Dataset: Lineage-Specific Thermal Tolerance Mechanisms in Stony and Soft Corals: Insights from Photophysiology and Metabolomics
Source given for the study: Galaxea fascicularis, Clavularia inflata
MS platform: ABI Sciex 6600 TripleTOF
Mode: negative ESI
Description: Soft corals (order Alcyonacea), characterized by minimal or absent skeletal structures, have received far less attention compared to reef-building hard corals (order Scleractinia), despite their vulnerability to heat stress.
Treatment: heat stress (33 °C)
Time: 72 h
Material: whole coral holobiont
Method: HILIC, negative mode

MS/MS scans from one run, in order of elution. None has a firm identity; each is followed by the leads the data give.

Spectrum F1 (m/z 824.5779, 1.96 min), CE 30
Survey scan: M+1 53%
301.2171 4 C20H29O2-
750.5462 100 C43H77NO7P- (C3H6O2 lost)
824.5787 7 C46H83NO9P- precursor
Interpretation: A weak lead: PC O-36:5, C44H80NO7P, [M+CH3COO]-.

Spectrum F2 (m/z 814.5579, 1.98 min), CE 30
277.2154 4
693.4567 2
740.5232 100 C41H75NO8P- (C3H6O2 lost)
752.5147 3
753.5623 3
754.5737 7
814.5658 13 C44H81NO10P- precursor
Interpretation: Ion C44H81NO10P-, likely [M+CH3COO]- of C42H78NO8P; structure open.

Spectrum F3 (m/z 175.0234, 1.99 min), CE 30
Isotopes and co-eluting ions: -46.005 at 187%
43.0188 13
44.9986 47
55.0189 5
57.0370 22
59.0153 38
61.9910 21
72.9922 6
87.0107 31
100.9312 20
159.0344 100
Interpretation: Ion formula probably C6H7O6-. This scan alone may not settle the call. Some main peaks are unassigned, so the spectrum may be mixed.

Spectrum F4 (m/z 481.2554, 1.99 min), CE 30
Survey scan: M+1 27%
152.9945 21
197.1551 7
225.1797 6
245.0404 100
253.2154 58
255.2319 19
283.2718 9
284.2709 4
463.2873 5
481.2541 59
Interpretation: Composition C22H42O9P-; not identified further.

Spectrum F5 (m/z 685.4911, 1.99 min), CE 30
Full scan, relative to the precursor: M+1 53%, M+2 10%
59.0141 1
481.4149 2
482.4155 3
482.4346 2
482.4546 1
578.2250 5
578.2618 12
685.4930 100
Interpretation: Mass differences fit C8H13NO5 to 482.4155. Low-mass fragments fit 59.0141 C2H3O2-. No confident formula. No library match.

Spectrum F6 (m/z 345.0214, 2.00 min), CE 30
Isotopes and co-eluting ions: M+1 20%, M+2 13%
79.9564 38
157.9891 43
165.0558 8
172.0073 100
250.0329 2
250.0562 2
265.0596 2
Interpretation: Possibly a dimer of the ion at 172.0073. Formula candidates: C12H13N2O6S2-, score 0.57. Top candidate: [M-H]- of C12H14N2O6S2. If C12H13N2O6S2-: fragment formulas: 172.0073 C6H6NO3S-, 165.0558 C9H9O3-. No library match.

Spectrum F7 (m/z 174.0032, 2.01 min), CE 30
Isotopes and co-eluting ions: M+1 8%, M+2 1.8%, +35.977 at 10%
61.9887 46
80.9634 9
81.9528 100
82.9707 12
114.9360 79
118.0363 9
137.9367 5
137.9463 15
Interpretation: Reads as inorganic or metal-containing ion.

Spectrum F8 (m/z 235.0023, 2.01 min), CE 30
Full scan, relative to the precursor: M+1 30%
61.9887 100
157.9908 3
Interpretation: No confident formula. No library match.

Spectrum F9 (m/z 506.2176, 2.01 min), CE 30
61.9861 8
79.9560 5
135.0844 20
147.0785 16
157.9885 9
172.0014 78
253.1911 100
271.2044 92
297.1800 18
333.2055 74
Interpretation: Ion formula probably C29H32NO7-. This scan alone may not settle the call.

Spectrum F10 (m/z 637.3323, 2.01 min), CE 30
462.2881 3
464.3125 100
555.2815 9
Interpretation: Formula candidates: C30H54O12P-, score 0.15. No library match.

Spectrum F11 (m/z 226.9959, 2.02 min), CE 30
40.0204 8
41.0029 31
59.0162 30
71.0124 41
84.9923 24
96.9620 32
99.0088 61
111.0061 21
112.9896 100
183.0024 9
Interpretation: Low-mass fragments fit 99.0088 C4H3O3-, 41.0029 C2HO-. No confident formula. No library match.

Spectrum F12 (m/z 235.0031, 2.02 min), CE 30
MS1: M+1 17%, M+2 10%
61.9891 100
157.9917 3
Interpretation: Formula candidates: C6H7N2O6S-, score 0.15. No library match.

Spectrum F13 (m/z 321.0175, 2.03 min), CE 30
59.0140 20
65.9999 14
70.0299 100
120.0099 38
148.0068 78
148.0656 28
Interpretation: Low-mass fragments fit 70.0299 C3H4NO-, 59.0140 C2H3O2-. No confident formula. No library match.

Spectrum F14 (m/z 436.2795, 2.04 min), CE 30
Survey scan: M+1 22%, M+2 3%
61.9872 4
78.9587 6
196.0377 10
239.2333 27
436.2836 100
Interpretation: Composition C21H43NO6P-; not identified further. This scan alone may not settle the call.

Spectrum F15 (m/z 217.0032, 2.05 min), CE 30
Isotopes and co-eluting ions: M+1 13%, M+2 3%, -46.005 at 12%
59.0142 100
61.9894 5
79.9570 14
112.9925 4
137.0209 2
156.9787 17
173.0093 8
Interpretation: Low-mass fragments fit 59.0142 C2H3O2-. Formula candidates: C4H11O6P2-, score 0.32. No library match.

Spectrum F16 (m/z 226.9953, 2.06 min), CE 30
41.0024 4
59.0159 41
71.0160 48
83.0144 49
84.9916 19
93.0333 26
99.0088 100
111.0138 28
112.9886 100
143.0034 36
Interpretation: Formula candidates: C5H8O8P-, score 0.70. Top candidate: [M-H]- of C5H9O8P. If C5H8O8P-: main product ions: 112.9886 C4HO4-, 99.0088 C4H3O3-, 83.0144 C4H3O2-, 41.0024 C2HO-. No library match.

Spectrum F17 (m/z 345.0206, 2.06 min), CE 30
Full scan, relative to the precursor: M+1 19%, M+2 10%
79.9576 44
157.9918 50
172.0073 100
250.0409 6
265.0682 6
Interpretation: Possibly a dimer of the ion at 172.0073. Formula candidates: C12H13N2O6S2-, score 0.52; C14H10N4O3PS-, score 0.09. Top candidate: [M-H]- of C12H14N2O6S2. If C12H13N2O6S2-: fragments: 172.0073 C6H6NO3S-, 157.9918 C5H4NO3S-. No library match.

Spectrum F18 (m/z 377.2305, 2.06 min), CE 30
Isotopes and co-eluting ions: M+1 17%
59.0121 9
84.0244 10
85.0287 21 C4H5O2-
97.0297 13 C5H5O2-
114.0309 17
126.0559 56
127.0637 27
153.0921 100 C9H13O2-
193.1296 22
377.2346 16 C22H33O5- precursor
Interpretation: Ion formula probably C22H33O5-. This scan alone may not settle the call.
Candidates for C22H34O5 [M-H]-, with the chance of each: 10-F4t-NeuroP, CCC=CCC1C(O)CC(O)C1C=CC(O)CC=CCC=CCCC(=O)O (11%); not listed (89%)

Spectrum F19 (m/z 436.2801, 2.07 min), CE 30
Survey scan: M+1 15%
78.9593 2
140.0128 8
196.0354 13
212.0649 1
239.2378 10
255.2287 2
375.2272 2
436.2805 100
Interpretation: Composition C21H43NO6P-; not identified further. This scan alone may not settle the call.

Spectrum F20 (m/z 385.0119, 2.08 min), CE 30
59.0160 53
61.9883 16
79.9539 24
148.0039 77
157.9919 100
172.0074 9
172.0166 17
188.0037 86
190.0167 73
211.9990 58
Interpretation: Formula candidates: C9H13N4O9S2-, score 0.10. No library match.

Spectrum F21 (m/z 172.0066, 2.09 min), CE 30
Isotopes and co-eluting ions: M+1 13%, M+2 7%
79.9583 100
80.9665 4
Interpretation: Reads as inorganic or metal-containing ion. This scan alone may not settle the call.

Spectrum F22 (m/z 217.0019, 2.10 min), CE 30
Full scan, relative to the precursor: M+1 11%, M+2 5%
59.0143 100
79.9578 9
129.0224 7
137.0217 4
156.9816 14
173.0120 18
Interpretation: Mass differences fit CO2 to 173.0120, C2H4O2 to 156.9816. Low-mass fragments fit 59.0143 C2H3O2-. Formula candidates: C7H6ClN2O4-, score 0.10. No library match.

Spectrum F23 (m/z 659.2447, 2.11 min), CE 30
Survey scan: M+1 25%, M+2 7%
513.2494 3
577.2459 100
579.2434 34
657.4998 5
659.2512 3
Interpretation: Formula candidates: C30H44O14P-, score 0.43. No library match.

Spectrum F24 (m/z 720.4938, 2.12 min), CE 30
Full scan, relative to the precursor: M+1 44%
257.2234 1
257.2334 1
301.2173 41 C20H29O2-
418.2758 1
436.2891 5
718.1879 2
720.4953 100 C41H71NO7P- precursor
Interpretation: Probably PE O-36:6, C41H72NO7P, as [M-H]-. This scan alone may not settle the call.

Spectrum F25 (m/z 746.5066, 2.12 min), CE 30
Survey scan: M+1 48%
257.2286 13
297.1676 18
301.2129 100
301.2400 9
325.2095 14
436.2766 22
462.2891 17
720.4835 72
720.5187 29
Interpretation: Ion formula probably C43H73NO7P-.

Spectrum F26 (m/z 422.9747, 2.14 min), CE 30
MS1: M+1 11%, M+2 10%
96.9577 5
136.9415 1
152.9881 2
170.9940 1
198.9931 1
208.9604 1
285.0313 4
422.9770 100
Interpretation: Reads as inorganic or metal-containing ion. This scan alone may not settle the call.

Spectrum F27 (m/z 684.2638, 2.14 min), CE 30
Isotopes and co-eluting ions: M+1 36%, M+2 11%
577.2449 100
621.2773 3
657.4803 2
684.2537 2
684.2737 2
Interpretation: Formula candidates: C36H46NO8S2-, score 0.09. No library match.

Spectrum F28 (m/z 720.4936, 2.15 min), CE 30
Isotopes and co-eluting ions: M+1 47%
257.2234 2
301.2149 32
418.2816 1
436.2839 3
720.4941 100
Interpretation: Composition C41H71NO7P-; not identified further. This scan alone may not settle the call.

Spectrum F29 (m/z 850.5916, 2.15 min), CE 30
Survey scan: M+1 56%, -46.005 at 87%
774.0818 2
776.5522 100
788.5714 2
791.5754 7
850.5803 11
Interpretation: Composition C48H85NO9P-; not identified further. This scan alone may not settle the call. Some main peaks are unassigned, so the spectrum may be mixed.

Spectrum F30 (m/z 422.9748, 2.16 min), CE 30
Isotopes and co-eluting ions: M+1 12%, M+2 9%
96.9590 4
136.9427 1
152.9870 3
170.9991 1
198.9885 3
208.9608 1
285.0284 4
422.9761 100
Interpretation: Reads as inorganic or metal-containing ion. This scan alone may not settle the call.
